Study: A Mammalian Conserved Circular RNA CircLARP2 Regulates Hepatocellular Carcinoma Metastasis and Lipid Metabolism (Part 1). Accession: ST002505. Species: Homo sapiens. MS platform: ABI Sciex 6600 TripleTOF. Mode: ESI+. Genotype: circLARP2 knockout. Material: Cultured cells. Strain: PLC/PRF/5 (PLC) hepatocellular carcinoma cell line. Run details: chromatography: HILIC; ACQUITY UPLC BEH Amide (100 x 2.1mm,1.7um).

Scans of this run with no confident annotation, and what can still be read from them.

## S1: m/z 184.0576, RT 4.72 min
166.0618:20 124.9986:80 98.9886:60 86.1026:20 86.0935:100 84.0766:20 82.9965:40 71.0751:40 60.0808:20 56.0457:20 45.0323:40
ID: The ion is C6H11NNaO4+. This ion alone may not settle the call. Much of the strong signal is not assigned to this ion.

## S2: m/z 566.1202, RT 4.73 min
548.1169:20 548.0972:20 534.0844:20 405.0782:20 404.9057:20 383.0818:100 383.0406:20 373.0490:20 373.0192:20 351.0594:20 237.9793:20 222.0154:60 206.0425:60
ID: No annotation.

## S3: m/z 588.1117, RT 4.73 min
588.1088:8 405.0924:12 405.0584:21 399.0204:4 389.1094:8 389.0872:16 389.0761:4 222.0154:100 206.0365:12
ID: Tentative formulas, best first: C30H22NO12+ (100% of fragment height).

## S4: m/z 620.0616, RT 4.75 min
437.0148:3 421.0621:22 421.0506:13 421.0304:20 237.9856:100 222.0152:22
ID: Tentative formulas, best first: C15H28NO21P2+ (96% of fragment height).

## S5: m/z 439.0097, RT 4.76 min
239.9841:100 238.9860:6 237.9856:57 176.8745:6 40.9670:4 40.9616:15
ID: Reads as inorganic or metal-containing ion.

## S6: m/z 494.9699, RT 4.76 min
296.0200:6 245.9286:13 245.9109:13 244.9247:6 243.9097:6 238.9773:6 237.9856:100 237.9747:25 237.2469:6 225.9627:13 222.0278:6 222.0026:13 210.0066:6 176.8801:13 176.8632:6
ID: Reads as inorganic or metal-containing ion.

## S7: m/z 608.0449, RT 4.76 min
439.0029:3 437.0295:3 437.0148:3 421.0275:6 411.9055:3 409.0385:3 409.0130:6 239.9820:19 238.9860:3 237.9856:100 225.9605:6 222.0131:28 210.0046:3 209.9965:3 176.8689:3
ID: Reads as inorganic or metal-containing ion.

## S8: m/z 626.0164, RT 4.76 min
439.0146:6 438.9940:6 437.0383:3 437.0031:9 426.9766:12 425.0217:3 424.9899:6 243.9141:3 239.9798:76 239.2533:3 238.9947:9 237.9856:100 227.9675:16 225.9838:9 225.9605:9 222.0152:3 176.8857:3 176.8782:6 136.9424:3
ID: Reads as inorganic or metal-containing ion.

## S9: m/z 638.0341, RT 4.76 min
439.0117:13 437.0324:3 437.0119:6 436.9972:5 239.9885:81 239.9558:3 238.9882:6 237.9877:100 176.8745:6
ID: Reads as inorganic or metal-containing ion.

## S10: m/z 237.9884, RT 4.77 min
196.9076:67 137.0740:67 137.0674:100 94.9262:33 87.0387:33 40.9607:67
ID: Reads as inorganic or metal-containing ion. A better scan would help confirm this.

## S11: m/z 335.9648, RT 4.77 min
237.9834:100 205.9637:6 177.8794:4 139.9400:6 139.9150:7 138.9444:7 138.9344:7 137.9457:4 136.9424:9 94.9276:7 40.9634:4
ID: Reads as inorganic or metal-containing ion.

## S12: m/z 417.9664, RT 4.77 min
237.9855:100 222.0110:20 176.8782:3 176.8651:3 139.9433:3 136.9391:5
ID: Reads as inorganic or metal-containing ion.

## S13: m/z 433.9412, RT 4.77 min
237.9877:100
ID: Reads as inorganic or metal-containing ion. A better scan would help confirm this.

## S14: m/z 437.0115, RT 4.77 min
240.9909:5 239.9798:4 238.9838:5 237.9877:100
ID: Reads as inorganic or metal-containing ion.

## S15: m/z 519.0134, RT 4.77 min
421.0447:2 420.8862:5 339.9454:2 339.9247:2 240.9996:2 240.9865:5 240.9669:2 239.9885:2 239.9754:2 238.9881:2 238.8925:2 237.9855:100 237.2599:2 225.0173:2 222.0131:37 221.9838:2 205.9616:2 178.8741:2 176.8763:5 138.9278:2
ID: Reads as inorganic or metal-containing ion.
